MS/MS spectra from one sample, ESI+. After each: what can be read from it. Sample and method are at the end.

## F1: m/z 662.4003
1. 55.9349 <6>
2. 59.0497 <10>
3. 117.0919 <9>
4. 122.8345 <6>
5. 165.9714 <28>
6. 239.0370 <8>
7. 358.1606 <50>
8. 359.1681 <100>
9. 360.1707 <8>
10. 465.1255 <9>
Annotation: Fragments with one fitting formula: 117.0919 C6H13O2+, 59.0497 C3H7O+. No formula scored well. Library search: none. Observed at 7.8 min.

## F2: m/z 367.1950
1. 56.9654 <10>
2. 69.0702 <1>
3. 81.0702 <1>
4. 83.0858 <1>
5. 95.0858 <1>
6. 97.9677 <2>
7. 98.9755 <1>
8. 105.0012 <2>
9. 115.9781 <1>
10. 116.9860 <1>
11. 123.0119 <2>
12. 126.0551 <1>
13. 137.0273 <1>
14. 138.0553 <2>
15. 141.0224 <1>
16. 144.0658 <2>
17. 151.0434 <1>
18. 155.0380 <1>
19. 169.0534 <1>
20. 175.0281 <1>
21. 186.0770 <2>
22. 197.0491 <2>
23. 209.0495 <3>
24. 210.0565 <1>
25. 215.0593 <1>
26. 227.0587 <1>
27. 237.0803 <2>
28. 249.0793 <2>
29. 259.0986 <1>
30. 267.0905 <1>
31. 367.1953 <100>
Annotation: Fragments with one fitting formula: 144.0658 C6H10NO3+, 138.0553 C7H8NO2+, 126.0551 C6H8NO2+, 95.0858 C7H11+, 83.0858 C6H11+, 81.0702 C6H9+, 69.0702 C5H9+. No formula scored well. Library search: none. Observed at 7.7 min.

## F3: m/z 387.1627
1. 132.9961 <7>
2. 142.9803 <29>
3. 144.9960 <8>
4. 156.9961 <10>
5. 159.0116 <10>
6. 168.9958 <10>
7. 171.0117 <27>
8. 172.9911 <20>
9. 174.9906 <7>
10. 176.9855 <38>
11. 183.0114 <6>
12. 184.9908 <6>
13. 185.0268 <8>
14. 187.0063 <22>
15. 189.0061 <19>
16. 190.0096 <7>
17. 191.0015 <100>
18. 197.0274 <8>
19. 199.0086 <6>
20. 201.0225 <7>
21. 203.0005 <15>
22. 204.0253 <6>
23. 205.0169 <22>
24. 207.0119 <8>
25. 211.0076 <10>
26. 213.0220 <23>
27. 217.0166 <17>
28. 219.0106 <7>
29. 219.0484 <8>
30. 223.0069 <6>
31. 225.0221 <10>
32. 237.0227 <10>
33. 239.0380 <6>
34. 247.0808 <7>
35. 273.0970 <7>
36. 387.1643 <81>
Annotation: Probably not a sample metabolite as such: calcium adduct ion, CaC16H31N2O4S+. (p = 0.79). Observed at 7.7 min.

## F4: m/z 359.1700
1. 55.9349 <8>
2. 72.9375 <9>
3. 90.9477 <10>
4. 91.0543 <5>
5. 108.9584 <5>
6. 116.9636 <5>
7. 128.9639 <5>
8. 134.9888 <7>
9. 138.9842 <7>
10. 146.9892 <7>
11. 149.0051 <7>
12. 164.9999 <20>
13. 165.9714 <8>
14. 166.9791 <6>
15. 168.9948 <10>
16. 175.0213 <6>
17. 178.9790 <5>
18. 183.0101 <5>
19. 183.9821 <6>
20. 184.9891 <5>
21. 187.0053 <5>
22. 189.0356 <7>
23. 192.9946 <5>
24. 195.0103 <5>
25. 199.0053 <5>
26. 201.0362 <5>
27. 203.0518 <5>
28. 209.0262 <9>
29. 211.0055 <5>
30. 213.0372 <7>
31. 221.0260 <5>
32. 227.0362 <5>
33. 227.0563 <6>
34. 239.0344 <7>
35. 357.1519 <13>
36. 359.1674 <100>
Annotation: Probably not a sample metabolite as such: iron adduct ion, FeC17H35O2S+. (p = 0.85). Observed at 7.8 min.

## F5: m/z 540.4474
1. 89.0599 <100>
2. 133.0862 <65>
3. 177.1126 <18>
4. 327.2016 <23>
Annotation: Tentatively CCCCCCCCCCCCCCOCCOCCOCCOCCOCCOCCOCCO or a related isomer (C28H58O8, [M+NH4]+). (p = 0.61). Observed at 7.7 min.
Peak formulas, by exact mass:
- 327.2016 C14H31O8+
Structure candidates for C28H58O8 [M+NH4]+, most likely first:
- 0.61 CCCCCCCCCCCCCCOCCOCCOCCOCCOCCOCCOCCO
- 0.39 not listed

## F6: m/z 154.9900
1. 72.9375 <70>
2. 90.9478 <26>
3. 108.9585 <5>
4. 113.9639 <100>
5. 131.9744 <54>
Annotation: Reads as inorganic or metal-containing ion. (p = 0.80). Observed at 7.8 min.

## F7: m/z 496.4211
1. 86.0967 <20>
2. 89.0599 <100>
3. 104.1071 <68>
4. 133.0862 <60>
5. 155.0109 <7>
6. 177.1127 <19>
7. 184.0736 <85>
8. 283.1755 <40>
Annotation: Fragments with one fitting formula: 133.0862 C6H13O3+, 104.1071 C5H14NO+, 89.0599 C4H9O2+, 86.0967 C5H12N+. Commonly read as 133.0862 (polyethylene glycol unit), 104.1071 (choline), 89.0599 (polyethylene glycol unit), though other structures fit. No formula scored well. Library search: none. Observed at 7.8 min.

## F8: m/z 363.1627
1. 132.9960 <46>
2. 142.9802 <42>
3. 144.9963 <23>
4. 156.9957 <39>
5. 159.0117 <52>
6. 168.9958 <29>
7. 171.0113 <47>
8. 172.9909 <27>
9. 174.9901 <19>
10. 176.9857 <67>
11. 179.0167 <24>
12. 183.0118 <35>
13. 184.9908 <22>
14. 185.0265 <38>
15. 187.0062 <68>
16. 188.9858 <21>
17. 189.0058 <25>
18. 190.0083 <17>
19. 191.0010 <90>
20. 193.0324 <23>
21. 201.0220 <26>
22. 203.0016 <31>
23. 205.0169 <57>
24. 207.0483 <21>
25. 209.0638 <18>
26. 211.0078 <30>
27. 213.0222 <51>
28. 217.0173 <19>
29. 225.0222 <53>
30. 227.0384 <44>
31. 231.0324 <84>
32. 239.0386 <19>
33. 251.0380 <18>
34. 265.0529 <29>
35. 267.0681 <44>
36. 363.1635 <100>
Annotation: Formula candidates: C20H25ClFN2O+ 0.22. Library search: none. Observed at 7.8 min.

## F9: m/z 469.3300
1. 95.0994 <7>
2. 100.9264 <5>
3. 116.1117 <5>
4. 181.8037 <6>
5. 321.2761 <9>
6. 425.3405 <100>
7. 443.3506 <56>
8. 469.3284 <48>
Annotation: Tentative composition C28H46NaO4+. This ion alone may not settle the call. (p = 0.85). Observed at 7.8 min.
Peak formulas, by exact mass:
- 321.2761 C19H38NaO2+
- 425.3405 C27H46NaO2+ (CO2 lost)
- 469.3284 C28H46NaO4+ (precursor)

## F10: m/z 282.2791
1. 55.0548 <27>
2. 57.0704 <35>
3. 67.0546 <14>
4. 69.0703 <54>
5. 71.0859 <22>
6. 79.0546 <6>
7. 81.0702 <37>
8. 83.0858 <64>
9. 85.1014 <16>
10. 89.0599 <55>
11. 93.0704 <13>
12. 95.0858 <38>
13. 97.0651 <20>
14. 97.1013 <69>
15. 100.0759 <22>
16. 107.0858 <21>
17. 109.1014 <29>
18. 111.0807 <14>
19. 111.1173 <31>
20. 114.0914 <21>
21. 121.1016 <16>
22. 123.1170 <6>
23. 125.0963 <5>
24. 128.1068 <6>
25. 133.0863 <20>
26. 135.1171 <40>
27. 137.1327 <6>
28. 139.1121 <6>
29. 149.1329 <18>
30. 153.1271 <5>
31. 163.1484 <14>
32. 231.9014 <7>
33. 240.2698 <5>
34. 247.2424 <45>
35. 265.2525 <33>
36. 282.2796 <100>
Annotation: Ion formula C18H36NO+; adduct and structure open. (p = 1.00). Observed at 7.8 min.
Peak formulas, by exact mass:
- 55.0548 C4H7+
- 57.0704 C4H9+
- 67.0546 C5H7+
- 69.0703 C5H9+
- 71.0859 C5H11+
- 79.0546 C6H7+
- 81.0702 C6H9+
- 83.0858 C6H11+
- 85.1014 C6H13+
- 93.0704 C7H9+
- 95.0858 C7H11+
- 97.0651 C6H9O+
- 97.1013 C7H13+
- 100.0759 C5H10NO+
- 107.0858 C8H11+
- 109.1014 C8H13+
- 111.0807 C7H11O+
- 111.1173 C8H15+
- 114.0914 C6H12NO+
- 121.1016 C9H13+
- 123.1170 C9H15+
- 125.0963 C8H13O+
- 128.1068 C7H14NO+
- 135.1171 C10H15+
- 137.1327 C10H17+
- 139.1121 C9H15O+
- 149.1329 C11H17+
- 153.1271 C10H17O+
- 240.2698 C16H34N+ (C2H2O lost)
- 247.2424 C18H31+ (H2O + NH3 lost)
- 265.2525 C18H33O+ (NH3 lost)
- 282.2796 C18H36NO+ (precursor)

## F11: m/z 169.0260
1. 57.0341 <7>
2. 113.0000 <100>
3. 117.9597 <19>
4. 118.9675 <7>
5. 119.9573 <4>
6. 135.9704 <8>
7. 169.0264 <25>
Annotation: C4H10O5P+; most likely C4H9O5P as [M+H]+. No structure assigned. Class: Organic phosphoric acids and derivatives. A better scan would help confirm this. (p = 0.84). Observed at 7.8 min.
Peak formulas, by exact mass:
- 57.0341 C3H5O+
- 113.0000 CH6O4P+ (C3H4O lost)
- 169.0264 C4H10O5P+ (precursor)
Structure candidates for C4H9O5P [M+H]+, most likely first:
- 0.12 methyl oxiran-2-ylmethyl hydrogen phosphate, COP(=O)(O)OCC1CO1
- 0.03 COP1(=O)OCC(O)CO1
- 0.85 not listed

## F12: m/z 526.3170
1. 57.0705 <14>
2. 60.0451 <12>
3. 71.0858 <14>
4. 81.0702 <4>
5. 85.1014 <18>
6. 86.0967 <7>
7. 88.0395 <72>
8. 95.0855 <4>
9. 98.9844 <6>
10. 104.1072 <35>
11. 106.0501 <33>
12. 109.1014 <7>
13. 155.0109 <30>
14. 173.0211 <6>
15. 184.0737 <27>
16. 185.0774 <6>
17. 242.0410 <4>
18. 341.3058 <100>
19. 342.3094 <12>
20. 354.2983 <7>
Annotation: Tentatively the lipid LPS 18:0 (C24H48NO9P, [M+H]+). (p = 0.92). Observed at 7.7 min.
Peak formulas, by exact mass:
- 57.0705 C4H9+
- 60.0451 C2H6NO+
- 71.0858 C5H11+
- 81.0702 C6H9+
- 85.1014 C6H13+
- 86.0967 C5H12N+
- 88.0395 C3H6NO2+
- 95.0855 C7H11+
- 98.9844 H4O4P+
- 104.1072 C5H14NO+
- 106.0501 C3H8NO3+
- 109.1014 C8H13+
- 155.0109 C3H8O5P+
- 173.0211 C3H10O6P+
- 184.0737 C5H15NO4P+
- 341.3058 C21H41O3+

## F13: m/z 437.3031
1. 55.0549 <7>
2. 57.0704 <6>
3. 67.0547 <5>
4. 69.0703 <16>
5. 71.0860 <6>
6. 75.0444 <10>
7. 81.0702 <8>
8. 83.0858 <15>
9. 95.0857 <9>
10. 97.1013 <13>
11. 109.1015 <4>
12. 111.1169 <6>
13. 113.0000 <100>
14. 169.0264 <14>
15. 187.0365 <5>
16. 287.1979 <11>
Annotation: C22H46O6P+; most likely C22H45O6P as [M+H]+. No structure assigned. Class: Glycerophospholipids. (p = 0.81). Observed at 7.8 min.
Peak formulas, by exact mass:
- 55.0549 C4H7+
- 57.0704 C4H9+
- 67.0547 C5H7+
- 69.0703 C5H9+
- 71.0860 C5H11+
- 75.0444 C3H7O2+
- 81.0702 C6H9+
- 83.0858 C6H11+
- 95.0857 C7H11+
- 97.1013 C7H13+
- 109.1015 C8H13+
- 111.1169 C8H15+
- 113.0000 CH6O4P+
- 169.0264 C4H10O5P+
- 187.0365 C4H12O6P+
Structure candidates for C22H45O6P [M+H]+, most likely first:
- 0.18 CCCCCCCCC=CCCCCCCCCOCC(O)COP(=O)(O)OC (in silico)
- 0.82 not listed

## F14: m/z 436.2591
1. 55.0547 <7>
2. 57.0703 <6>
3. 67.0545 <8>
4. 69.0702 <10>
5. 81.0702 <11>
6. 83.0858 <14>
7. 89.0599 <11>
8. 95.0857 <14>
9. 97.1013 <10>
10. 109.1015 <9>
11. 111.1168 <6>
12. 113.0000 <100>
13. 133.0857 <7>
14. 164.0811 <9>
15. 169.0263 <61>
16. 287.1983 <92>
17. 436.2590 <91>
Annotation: Fragments with one fitting formula: 111.1168 C8H15+, 109.1015 C8H13+, 97.1013 C7H13+, 95.0857 C7H11+, 89.0599 C4H9O2+, 83.0858 C6H11+, 81.0702 C6H9+, 69.0702 C5H9+, 67.0545 C5H7+, 57.0703 C4H9+, 55.0547 C4H7+. No formula scored well. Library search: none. Observed at 7.8 min.

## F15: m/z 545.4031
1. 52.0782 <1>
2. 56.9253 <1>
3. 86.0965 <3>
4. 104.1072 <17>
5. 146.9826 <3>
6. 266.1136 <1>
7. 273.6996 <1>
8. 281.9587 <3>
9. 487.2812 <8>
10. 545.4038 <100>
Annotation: Fragments with one fitting formula: 104.1072 C5H14NO+, 86.0965 C5H12N+. Commonly read as 104.1072 (choline), 86.0965 (leucine or isoleucine immonium), though other structures fit. No formula scored well. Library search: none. Observed at 7.7 min.

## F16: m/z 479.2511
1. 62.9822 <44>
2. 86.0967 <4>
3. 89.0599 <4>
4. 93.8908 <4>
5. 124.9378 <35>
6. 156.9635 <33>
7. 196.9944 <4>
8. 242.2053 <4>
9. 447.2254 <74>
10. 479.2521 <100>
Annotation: Mass differences fit CH4O to 447.2254. Fragments with one fitting formula: 89.0599 C4H9O2+, 86.0967 C5H12N+. No formula scored well. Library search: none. Observed at 7.8 min.

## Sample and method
Organism: Mus musculus
Mass spectrometer: Q Exactive
Preparation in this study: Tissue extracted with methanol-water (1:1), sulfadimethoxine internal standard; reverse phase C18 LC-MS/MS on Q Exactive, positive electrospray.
Material: colon
Method: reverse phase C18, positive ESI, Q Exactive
Extract: methanol-water (1:1)
Title: ABX 3D Mouse Plates 1-16
Tags: 3DMouse
Repository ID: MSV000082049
